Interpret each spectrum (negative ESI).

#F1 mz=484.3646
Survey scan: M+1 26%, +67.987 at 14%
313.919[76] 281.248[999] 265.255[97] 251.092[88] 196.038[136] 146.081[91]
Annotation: The ion is C27H50NO6-. A better scan would help confirm this. Observed at 104 s. Collision energy 30.
Peak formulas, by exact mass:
196.038 C9H8O5-•
251.092 C13H15O5-
265.255 C18H33O-
281.248 C18H33O2-

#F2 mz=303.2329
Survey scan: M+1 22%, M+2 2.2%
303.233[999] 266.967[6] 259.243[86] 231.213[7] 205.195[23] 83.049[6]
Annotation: C20H31O2-; most likely C20H32O2 as [M-H]-. No structure assigned. Likely class: Fatty Acyls. Observed at 105 s. Collision energy 30.
Peak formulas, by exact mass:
231.213 C17H27- (C3H4O2 lost)
259.243 C19H31- (CO2 lost)
303.233 C20H31O2- (precursor)

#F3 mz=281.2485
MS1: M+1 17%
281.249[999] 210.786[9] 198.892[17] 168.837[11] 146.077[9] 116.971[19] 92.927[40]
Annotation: Ion formula probably C18H33O2-. Observed at 105 s. Collision energy 30.

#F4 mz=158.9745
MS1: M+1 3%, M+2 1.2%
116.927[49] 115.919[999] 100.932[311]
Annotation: Likely inorganic or metal-containing ion. Observed at 106 s. Collision energy 30.

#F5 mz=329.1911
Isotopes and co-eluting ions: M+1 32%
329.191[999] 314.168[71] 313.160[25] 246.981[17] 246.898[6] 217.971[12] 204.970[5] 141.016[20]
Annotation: Formula candidates: C24H25O-, score 0.65. If right, neutral C24H26O, [M-H]-. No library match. Observed at 106 s. Collision energy 30.

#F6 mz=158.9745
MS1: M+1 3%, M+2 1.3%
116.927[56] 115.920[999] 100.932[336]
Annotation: Likely inorganic or metal-containing ion. Observed at 108 s. Collision energy 30.

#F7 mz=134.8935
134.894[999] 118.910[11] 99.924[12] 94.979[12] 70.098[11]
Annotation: Likely inorganic or metal-containing ion. Observed at 112 s. Collision energy 30.

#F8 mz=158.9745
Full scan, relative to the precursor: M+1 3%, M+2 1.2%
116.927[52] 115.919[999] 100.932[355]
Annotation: Likely inorganic or metal-containing ion. Observed at 113 s. Collision energy 30.

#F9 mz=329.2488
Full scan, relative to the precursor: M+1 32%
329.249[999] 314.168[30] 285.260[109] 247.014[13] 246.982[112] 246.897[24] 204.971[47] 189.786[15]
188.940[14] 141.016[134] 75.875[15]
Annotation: Ion formula probably C22H33O2-. Observed at 113 s. Collision energy 30.

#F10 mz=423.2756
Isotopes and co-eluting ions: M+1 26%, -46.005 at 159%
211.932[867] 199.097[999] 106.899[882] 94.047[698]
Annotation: The ion is C24H39O6-. Much of the strong signal is not assigned to this ion. Observed at 114 s. Collision energy 30.

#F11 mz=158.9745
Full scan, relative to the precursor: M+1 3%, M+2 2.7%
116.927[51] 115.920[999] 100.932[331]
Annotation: Likely inorganic or metal-containing ion. Observed at 115 s. Collision energy 30.

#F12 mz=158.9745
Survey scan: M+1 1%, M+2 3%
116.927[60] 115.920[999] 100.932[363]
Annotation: Likely inorganic or metal-containing ion. Observed at 117 s. Collision energy 30.

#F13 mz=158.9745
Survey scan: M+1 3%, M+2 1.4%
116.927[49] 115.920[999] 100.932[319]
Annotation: Likely inorganic or metal-containing ion. Observed at 120 s. Collision energy 30.

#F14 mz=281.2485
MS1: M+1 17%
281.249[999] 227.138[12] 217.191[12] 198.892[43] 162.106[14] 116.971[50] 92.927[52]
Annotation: Ion formula probably C18H33O2-. Observed at 121 s. Collision energy 30.

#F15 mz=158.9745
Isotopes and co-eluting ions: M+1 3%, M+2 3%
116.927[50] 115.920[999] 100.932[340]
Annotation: Likely inorganic or metal-containing ion. Observed at 122 s. Collision energy 30.

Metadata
Organism: Homo sapiens
Acquired on: Thermo Q Exactive HF hybrid Orbitrap
Treatment: fatty acid supplementation
Mass range: lowmz
Method: reversed phase C18, negative mode
Time: 6 days
Genotype: HADHA knockout
Material: iPSC-derived cardiomyocytes
Title: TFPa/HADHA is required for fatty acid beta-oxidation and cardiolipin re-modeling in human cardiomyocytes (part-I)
